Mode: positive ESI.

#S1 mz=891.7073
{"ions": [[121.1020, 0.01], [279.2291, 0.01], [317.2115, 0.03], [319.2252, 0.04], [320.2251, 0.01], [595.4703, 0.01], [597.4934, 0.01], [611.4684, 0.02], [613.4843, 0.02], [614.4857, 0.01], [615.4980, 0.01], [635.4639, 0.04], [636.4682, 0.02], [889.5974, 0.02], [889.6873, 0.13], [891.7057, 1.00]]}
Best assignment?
Best ion formula, uncertain: C55H96NaO7+. A better scan would help confirm this. (p = 0.81). Eluted at 12.0 min.
Peak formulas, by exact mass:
  891.7057 C55H96NaO7+ (precursor)
  635.4639 C39H64NaO5+
  317.2115 C20H29O3+
  279.2291 C16H32NaO2+
  121.1020 C9H13+

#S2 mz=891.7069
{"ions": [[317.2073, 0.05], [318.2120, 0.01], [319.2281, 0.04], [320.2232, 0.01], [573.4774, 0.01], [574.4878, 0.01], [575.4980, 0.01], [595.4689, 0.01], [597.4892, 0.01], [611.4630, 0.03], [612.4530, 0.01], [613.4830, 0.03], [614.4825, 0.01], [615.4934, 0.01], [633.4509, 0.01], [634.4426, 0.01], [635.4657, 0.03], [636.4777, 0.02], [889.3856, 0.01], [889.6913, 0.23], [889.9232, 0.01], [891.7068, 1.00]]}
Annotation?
Best ion formula, uncertain: C55H96NaO7+. A better scan would help confirm this. Eluted at 12.0 min.

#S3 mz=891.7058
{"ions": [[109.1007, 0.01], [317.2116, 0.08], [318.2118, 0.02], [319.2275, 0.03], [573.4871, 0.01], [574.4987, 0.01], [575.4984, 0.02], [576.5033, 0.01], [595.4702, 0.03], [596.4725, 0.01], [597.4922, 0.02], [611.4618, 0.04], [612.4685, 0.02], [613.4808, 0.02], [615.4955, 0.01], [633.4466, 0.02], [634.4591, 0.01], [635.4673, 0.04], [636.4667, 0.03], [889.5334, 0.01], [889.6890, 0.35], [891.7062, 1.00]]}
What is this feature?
Ion formula C55H96NaO7+; adduct and structure open. A better scan would help confirm this. Eluted at 12.0 min.

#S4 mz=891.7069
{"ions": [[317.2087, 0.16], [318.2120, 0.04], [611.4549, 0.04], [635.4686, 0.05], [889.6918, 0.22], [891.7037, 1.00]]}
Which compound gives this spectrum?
Best ion formula, uncertain: C55H96NaO7+. A better scan would help confirm this. Eluted at 12.6 min.

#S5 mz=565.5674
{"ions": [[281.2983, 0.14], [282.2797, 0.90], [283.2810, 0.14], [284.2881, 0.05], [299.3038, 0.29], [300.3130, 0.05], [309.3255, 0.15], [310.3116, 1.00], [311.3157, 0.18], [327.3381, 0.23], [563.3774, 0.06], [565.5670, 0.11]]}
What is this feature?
[M+H]+ of C36H72N2O2; probably N-[2-(hexadecanoylamino)ethyl]octadecanamide, CCCCCCCCCCCCCCCCCC(=O)NCCNC(=O)CCCCCCCCCCCCCCC or a near isomer. Class: Fatty Acyls. (p = 0.73). Eluted at 13.0 min.
Peak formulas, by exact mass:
  565.5670 C36H73N2O2+ (precursor)
  327.3381 C20H43N2O+
  310.3116 C20H40NO+
  309.3255 C20H41N2+
  299.3038 C18H39N2O+
  282.2797 C18H36NO+
Chance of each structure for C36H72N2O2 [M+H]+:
  N-[2-(hexadecanoylamino)ethyl]octadecanamide, CCCCCCCCCCCCCCCCCC(=O)NCCNC(=O)CCCCCCCCCCCCCCC, p=0.73
  not listed, p=0.27

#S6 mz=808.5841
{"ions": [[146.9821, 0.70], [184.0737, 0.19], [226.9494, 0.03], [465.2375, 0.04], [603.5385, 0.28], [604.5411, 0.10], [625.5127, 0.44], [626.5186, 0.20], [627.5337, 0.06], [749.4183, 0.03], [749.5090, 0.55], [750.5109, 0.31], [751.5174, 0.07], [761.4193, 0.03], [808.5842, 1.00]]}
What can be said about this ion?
Ion C44H84NNaO8P+, likely [M+Na]+ of C44H84NO8P; structure open. Class: Glycerophospholipids. (p = 0.70). Eluted at 13.1 min.
Peak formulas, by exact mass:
  808.5842 C44H84NNaO8P+ (precursor)
  751.5174 C40H75NNaO8P+•
  749.5090 C41H75NaO8P+
  465.2375 C23H39NaO6P+
  146.9821 C2H5NaO4P+

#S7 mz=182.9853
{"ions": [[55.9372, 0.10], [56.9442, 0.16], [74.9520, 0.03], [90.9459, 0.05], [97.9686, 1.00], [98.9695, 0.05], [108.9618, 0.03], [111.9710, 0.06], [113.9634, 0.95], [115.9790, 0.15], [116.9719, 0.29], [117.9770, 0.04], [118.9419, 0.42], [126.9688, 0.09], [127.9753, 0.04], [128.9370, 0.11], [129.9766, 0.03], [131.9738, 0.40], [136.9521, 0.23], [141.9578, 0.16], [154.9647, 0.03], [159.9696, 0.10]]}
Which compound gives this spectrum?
Reads as inorganic or metal-containing ion. (p = 0.80). Eluted at 13.3 min.

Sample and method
Instrument: maXis
Method: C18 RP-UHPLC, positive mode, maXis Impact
Run type: blank
Title: GFOP - Food - Plate20 fruit/veg
Accession: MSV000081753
